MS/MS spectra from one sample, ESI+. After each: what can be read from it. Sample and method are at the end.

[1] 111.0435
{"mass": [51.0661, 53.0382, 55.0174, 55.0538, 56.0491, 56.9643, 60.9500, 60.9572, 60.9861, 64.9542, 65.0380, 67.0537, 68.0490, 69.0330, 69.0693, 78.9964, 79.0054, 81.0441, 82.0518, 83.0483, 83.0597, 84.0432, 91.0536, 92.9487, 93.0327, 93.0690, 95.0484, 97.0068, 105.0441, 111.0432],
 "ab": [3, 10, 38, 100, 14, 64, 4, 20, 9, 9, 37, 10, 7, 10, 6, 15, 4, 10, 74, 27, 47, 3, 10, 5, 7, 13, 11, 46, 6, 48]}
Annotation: Likely formula C6H6O2 ([M+H]+, ion C6H7O2+). Observed at 328 s.

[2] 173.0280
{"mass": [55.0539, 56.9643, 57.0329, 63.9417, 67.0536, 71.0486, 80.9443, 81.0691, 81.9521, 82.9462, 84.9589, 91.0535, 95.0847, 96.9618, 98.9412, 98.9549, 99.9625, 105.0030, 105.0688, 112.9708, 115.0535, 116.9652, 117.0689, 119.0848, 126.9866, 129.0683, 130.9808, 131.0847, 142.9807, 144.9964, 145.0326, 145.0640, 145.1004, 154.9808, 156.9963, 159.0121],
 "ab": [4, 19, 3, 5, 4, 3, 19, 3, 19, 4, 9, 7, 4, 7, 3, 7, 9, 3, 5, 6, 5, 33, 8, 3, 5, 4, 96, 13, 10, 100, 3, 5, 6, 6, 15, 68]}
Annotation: Likely inorganic or metal-containing ion. A better scan would help confirm this. Observed at 330 s.

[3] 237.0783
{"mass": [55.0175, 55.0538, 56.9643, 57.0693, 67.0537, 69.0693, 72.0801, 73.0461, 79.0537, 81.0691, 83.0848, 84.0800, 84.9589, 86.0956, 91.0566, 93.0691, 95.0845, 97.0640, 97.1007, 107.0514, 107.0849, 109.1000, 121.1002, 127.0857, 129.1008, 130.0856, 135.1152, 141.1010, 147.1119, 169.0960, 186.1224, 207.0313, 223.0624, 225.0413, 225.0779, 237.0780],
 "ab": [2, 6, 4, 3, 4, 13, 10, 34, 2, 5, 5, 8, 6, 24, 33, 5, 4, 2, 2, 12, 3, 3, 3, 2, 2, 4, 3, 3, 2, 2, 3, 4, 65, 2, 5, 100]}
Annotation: Likely siloxane background ion. A better scan would help confirm this. Observed at 330 s.

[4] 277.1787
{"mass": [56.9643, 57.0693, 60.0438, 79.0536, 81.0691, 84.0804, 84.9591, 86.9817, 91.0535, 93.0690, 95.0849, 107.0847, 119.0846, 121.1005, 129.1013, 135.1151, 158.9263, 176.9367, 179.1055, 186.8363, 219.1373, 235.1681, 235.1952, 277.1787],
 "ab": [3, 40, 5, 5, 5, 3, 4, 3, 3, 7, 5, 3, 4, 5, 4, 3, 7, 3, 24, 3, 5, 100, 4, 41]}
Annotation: Likely formula C17H24O3 ([M+H]+, ion C17H25O3+). Observed at 330 s.
Candidates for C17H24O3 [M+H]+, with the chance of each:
  (2,6-ditert-butyl-4-formylphenyl) acetate, CC(=O)Oc1c(C(C)(C)C)cc(C=O)cc1C(C)(C)C: 0.28
  (2,4-ditert-butyl-6-formylphenyl) acetate, CC(=O)Oc1c(C=O)cc(C(C)(C)C)cc1C(C)(C)C: 0.05
  (3,6-ditert-butyl-2-formylphenyl) acetate, CC(=O)Oc1c(C(C)(C)C)ccc(C(C)(C)C)c1C=O: 0.03
  CC(=O)OC=C1C=C(C(C)(C)C)C(=O)C(C(C)(C)C)=C1: 0.03
  not listed: 0.61
Peak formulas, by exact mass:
  57.0693 C4H9+
  79.0536 C6H7+
  81.0691 C6H9+
  93.0690 C7H9+
  95.0849 C7H11+
  119.0846 C9H11+
  121.1005 C9H13+
  179.1055 C11H15O2+
  235.1681 C15H23O2+
  277.1787 precursor

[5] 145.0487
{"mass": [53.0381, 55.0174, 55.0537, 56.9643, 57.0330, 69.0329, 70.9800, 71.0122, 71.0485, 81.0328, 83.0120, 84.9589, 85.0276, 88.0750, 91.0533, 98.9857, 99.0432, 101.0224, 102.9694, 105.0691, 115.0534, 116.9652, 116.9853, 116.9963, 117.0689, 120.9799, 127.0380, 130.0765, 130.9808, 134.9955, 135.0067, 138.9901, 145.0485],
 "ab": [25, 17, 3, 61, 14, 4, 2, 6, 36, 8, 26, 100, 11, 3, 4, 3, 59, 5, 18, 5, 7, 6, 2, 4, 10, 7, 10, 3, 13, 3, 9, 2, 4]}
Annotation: The ion is C6H9O4+. Observed at 330 s.
Peak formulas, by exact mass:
  53.0381 C4H5+
  55.0174 C3H3O+
  57.0330 C3H5O+
  69.0329 C4H5O+
  71.0122 C3H3O2+
  71.0485 C4H7O+
  81.0328 C5H5O+
  83.0120 C4H3O2+
  85.0276 C4H5O2+
  99.0432 C5H7O2+
  101.0224 C4H5O3+
  127.0380 C6H7O3+
  145.0485 precursor

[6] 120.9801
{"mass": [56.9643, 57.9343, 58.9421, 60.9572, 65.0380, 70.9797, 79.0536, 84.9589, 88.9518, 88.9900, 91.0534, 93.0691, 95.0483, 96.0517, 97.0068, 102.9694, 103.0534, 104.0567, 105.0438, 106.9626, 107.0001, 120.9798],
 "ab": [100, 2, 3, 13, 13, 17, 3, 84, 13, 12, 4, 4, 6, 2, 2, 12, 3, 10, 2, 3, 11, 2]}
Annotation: Likely calcium adduct ion: CaCH5O4+. Observed at 330 s.

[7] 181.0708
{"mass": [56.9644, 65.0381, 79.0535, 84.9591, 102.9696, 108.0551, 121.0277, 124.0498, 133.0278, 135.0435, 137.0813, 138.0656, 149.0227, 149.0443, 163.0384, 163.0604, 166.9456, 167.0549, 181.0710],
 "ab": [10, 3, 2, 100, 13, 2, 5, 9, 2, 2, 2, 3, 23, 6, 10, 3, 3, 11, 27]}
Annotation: Tentative composition C7H9N4O2+. A better scan would help confirm this. Much of the strong signal is not assigned to this ion. Observed at 331 s.

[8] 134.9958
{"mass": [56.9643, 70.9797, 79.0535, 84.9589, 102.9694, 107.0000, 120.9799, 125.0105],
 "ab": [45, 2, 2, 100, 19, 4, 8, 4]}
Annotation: Likely calcium adduct ion: CaC2H7O4+. Observed at 331 s.

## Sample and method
Organism or sample type: Homo sapiens
Acquired on: Orbitrap Fusion Lumos
Material: plasma (NIST RM 8231 suite)
Group: suite 3 material B
Extract: cold ethanol protein precipitation
Method: C18 HSS T3, positive mode
Data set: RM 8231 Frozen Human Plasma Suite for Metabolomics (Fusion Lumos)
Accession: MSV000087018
